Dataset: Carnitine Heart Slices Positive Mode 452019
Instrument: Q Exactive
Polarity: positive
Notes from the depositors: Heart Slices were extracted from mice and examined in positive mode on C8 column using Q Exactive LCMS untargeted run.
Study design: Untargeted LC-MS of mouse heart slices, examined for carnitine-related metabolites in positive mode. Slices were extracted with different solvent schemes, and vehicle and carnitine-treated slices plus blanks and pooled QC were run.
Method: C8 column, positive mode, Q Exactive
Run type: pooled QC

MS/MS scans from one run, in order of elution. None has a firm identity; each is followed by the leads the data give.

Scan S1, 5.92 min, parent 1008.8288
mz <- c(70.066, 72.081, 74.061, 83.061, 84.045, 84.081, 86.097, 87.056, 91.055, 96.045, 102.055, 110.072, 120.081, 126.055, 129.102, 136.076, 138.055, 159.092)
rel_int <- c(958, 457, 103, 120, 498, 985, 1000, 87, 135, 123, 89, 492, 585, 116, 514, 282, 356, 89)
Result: By mass alone: 159.092 C10H11N2+, 120.081 C8H10N+, 110.072 C5H8N3+, 102.055 C4H8NO2+, 96.045 C5H6NO+, 91.055 C7H7+, 87.056 C3H7N2O+, 86.097 C5H12N+, 84.081 C5H10N+, 84.045 C4H6NO+, 83.061 C4H7N2+, 74.061 C3H8NO+, 72.081 C4H10N+, 70.066 C4H8N+.

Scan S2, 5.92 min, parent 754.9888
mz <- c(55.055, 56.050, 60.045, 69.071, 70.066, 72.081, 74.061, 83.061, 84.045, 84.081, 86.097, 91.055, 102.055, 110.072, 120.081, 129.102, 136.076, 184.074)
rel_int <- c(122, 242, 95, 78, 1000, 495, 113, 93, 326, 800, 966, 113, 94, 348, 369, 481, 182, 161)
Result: By mass alone: 120.081 C8H10N+, 110.072 C5H8N3+, 102.055 C4H8NO2+, 91.055 C7H7+, 86.097 C5H12N+, 84.081 C5H10N+, 84.045 C4H6NO+, 83.061 C4H7N2+, 74.061 C3H8NO+, 72.081 C4H10N+, 70.066 C4H8N+, 69.071 C5H9+, 60.045 C2H6NO+, 56.050 C3H6N+, 55.055 C4H7+.

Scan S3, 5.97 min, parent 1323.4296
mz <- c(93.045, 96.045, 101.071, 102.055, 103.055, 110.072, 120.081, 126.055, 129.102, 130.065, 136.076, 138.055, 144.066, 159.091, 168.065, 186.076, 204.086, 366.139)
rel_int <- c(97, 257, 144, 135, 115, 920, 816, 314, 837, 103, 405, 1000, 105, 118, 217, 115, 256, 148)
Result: By mass alone: 144.066 C6H10NO3+, 130.065 C9H8N+, 120.081 C8H10N+, 110.072 C5H8N3+, 103.055 C8H7+, 102.055 C4H8NO2+, 101.071 C4H9N2O+, 96.045 C5H6NO+, 93.045 C5H5N2+.

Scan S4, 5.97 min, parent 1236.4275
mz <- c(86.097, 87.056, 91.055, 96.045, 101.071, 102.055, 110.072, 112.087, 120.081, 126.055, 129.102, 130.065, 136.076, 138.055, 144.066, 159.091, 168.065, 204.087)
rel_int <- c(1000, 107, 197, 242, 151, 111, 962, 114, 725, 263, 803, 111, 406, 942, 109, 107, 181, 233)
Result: Ion formula probably C60H67ClN9O18+.
Assigned peaks: 86.097 = C5H12N+ | 87.056 = C3H7N2O+ | 91.055 = C7H7+ | 96.045 = C5H6NO+ | 101.071 = C4H9N2O+ | 102.055 = C4H8NO2+ | 110.072 = C5H8N3+ | 112.087 = C5H10N3+ | 120.081 = C8H10N+ | 129.102 = C6H13N2O+ | 130.065 = C9H8N+ | 136.076 = C8H10NO+ | 144.066 = C6H10NO3+ | 159.091 = C10H11N2+ | 204.087 = C8H14NO5+

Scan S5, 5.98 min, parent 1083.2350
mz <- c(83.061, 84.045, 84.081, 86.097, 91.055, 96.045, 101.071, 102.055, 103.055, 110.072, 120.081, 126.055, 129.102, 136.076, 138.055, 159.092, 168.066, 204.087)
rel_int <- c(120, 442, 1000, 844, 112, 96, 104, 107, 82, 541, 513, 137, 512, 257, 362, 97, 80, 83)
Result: By mass alone: 159.092 C10H11N2+, 120.081 C8H10N+, 110.072 C5H8N3+, 103.055 C8H7+, 102.055 C4H8NO2+, 101.071 C4H9N2O+, 96.045 C5H6NO+, 91.055 C7H7+, 86.097 C5H12N+, 84.081 C5H10N+, 84.045 C4H6NO+, 83.061 C4H7N2+.

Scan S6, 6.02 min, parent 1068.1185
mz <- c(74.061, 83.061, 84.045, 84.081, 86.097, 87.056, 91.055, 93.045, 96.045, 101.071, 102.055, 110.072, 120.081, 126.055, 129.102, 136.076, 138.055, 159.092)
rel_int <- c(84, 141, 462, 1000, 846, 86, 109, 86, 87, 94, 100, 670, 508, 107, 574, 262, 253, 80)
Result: By mass alone: 159.092 C10H11N2+, 120.081 C8H10N+, 110.072 C5H8N3+, 102.055 C4H8NO2+, 101.071 C4H9N2O+, 96.045 C5H6NO+, 93.045 C5H5N2+, 91.055 C7H7+, 87.056 C3H7N2O+, 86.097 C5H12N+, 84.081 C5H10N+, 84.045 C4H6NO+, 83.061 C4H7N2+, 74.061 C3H8NO+.

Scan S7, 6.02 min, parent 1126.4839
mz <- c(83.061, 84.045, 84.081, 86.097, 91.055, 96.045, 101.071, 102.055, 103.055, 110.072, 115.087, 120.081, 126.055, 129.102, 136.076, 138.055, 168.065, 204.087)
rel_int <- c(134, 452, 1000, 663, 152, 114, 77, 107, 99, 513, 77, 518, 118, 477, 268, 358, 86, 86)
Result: By mass alone: 120.081 C8H10N+, 115.087 C5H11N2O+, 110.072 C5H8N3+, 103.055 C8H7+, 102.055 C4H8NO2+, 101.071 C4H9N2O+, 96.045 C5H6NO+, 91.055 C7H7+, 86.097 C5H12N+, 84.081 C5H10N+, 84.045 C4H6NO+, 83.061 C4H7N2+.

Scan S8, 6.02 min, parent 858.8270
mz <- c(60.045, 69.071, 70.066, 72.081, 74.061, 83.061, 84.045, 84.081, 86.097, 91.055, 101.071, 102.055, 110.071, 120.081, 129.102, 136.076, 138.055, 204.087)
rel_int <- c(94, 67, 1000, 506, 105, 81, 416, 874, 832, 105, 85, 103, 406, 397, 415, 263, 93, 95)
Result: By mass alone: 120.081 C8H10N+, 110.071 C5H8N3+, 102.055 C4H8NO2+, 101.071 C4H9N2O+, 91.055 C7H7+, 86.097 C5H12N+, 84.081 C5H10N+, 84.045 C4H6NO+, 83.061 C4H7N2+, 74.061 C3H8NO+, 72.081 C4H10N+, 70.066 C4H8N+, 69.071 C5H9+, 60.045 C2H6NO+.

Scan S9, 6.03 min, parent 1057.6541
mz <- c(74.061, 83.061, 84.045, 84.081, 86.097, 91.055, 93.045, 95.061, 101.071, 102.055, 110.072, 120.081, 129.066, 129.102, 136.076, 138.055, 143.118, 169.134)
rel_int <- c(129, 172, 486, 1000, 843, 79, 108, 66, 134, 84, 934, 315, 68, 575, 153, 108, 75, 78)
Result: By mass alone: 129.066 C5H9N2O2+, 120.081 C8H10N+, 110.072 C5H8N3+, 102.055 C4H8NO2+, 101.071 C4H9N2O+, 95.061 C5H7N2+, 93.045 C5H5N2+, 91.055 C7H7+, 86.097 C5H12N+, 84.081 C5H10N+, 84.045 C4H6NO+, 83.061 C4H7N2+, 74.061 C3H8NO+.

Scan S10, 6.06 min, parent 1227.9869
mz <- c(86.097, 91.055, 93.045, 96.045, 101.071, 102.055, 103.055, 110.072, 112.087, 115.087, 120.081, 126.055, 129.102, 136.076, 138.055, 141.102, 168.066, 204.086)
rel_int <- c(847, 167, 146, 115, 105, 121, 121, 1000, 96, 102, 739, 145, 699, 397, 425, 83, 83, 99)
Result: By mass alone: 168.066 C8H10NO3+, 120.081 C8H10N+, 115.087 C5H11N2O+, 112.087 C5H10N3+, 110.072 C5H8N3+, 103.055 C8H7+, 102.055 C4H8NO2+, 101.071 C4H9N2O+, 96.045 C5H6NO+, 93.045 C5H5N2+, 91.055 C7H7+, 86.097 C5H12N+.

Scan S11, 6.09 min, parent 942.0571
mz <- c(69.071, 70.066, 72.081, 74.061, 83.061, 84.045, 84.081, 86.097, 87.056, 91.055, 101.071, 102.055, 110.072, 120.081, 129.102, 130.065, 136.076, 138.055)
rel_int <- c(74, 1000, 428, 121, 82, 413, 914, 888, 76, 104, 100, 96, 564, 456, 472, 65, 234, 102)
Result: By mass alone: 130.065 C9H8N+, 120.081 C8H10N+, 110.072 C5H8N3+, 102.055 C4H8NO2+, 101.071 C4H9N2O+, 91.055 C7H7+, 87.056 C3H7N2O+, 86.097 C5H12N+, 84.081 C5H10N+, 84.045 C4H6NO+, 83.061 C4H7N2+, 74.061 C3H8NO+, 72.081 C4H10N+, 70.066 C4H8N+, 69.071 C5H9+.

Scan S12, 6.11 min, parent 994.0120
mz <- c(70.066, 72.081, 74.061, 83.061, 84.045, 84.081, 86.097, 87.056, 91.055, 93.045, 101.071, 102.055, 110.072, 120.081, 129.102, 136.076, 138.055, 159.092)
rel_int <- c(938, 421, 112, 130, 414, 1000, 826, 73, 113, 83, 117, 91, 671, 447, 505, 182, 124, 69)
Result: By mass alone: 159.092 C10H11N2+, 120.081 C8H10N+, 110.072 C5H8N3+, 102.055 C4H8NO2+, 101.071 C4H9N2O+, 93.045 C5H5N2+, 91.055 C7H7+, 87.056 C3H7N2O+, 86.097 C5H12N+, 84.081 C5H10N+, 84.045 C4H6NO+, 83.061 C4H7N2+, 74.061 C3H8NO+, 72.081 C4H10N+, 70.066 C4H8N+.

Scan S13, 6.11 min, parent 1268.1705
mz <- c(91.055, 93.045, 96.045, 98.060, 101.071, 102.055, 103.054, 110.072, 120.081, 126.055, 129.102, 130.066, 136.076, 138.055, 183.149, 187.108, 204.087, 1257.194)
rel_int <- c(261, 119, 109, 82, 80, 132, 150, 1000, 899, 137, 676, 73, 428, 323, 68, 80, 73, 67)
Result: By mass alone: 130.066 C9H8N+, 126.055 C6H8NO2+, 120.081 C8H10N+, 110.072 C5H8N3+, 103.054 C8H7+, 102.055 C4H8NO2+, 101.071 C4H9N2O+, 98.060 C5H8NO+, 96.045 C5H6NO+, 93.045 C5H5N2+, 91.055 C7H7+.

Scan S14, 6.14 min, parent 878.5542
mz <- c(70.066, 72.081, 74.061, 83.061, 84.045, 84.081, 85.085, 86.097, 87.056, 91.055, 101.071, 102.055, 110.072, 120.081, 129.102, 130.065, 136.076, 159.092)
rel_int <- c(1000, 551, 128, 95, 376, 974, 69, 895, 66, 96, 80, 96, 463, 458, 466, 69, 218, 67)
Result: By mass alone: 159.092 C10H11N2+, 130.065 C9H8N+, 120.081 C8H10N+, 102.055 C4H8NO2+, 101.071 C4H9N2O+, 91.055 C7H7+, 87.056 C3H7N2O+, 86.097 C5H12N+, 84.081 C5H10N+, 84.045 C4H6NO+, 83.061 C4H7N2+, 74.061 C3H8NO+, 72.081 C4H10N+, 70.066 C4H8N+.

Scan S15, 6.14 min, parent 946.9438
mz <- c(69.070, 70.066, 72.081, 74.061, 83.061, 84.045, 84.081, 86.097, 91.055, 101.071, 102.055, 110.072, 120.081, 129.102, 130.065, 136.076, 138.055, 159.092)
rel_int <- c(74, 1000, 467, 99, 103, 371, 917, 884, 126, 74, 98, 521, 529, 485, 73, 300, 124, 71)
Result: By mass alone: 159.092 C10H11N2+, 130.065 C9H8N+, 120.081 C8H10N+, 110.072 C5H8N3+, 102.055 C4H8NO2+, 101.071 C4H9N2O+, 91.055 C7H7+, 86.097 C5H12N+, 84.081 C5H10N+, 84.045 C4H6NO+, 83.061 C4H7N2+, 74.061 C3H8NO+, 72.081 C4H10N+, 70.066 C4H8N+, 69.070 C5H9+.
